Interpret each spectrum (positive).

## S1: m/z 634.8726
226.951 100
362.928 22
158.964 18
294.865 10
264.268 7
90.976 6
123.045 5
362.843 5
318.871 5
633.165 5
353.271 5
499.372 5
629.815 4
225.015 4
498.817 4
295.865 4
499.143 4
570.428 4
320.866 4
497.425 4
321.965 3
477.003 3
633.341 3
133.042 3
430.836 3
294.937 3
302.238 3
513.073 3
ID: Likely inorganic or metal-containing ion. A better scan would help confirm this. Estimated probability 0.77. tR 415 s.

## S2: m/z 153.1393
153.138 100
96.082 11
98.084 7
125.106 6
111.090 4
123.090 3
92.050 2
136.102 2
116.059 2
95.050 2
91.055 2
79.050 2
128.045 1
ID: Ion formula C9H17N2+; adduct and structure open. A better scan would help confirm this. tR 415 s.

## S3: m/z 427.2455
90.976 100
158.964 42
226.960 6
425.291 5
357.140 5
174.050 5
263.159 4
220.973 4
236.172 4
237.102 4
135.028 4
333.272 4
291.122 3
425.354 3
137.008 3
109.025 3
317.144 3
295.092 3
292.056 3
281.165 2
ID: Tentative composition C24H36NaO5+. A better scan would help confirm this. Much of the strong signal is not assigned to this ion. tR 417 s.

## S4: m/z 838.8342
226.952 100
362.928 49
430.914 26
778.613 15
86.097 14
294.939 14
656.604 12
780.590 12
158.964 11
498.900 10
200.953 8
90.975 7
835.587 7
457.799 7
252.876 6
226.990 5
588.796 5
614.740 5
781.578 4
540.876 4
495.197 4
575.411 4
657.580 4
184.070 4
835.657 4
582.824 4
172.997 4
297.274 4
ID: Reads as salt cluster ion (C9H8O17F12P2Na7+). A better scan would help confirm this. Estimated probability 0.74. tR 418 s.

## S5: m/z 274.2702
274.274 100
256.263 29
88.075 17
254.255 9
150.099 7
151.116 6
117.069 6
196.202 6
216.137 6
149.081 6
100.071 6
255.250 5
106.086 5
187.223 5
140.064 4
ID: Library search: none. No confident formula. tR 418 s.

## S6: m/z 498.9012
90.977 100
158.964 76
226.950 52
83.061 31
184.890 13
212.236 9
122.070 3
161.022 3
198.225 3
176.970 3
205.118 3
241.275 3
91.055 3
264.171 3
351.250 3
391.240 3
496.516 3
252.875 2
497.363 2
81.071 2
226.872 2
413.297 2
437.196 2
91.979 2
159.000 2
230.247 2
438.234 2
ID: Reads as salt cluster ion (C7H3O10F6Na6+). Estimated probability 0.96. tR 419 s.

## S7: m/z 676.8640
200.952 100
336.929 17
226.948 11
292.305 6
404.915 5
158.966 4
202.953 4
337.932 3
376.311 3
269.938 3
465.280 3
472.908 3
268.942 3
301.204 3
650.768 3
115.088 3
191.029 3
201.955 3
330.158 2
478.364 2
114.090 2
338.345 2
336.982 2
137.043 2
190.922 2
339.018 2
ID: Likely inorganic or metal-containing ion. Estimated probability 0.80. tR 421 s.

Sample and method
MS platform: maXis
Study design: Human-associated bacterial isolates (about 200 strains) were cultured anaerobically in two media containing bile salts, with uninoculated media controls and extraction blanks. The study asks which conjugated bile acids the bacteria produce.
Medium: fecal culture medium with bile salts
Run type: medium control
Extract: methanol
Strain: Propionibacterium acnes HL082PA2
Method: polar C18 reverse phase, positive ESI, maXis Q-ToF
Time: 72 h anaerobic incubation
Project: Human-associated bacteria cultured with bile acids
Tags: bacteria, cultures, bile acids, anaerobes, LC-MS/MS, metabolomics
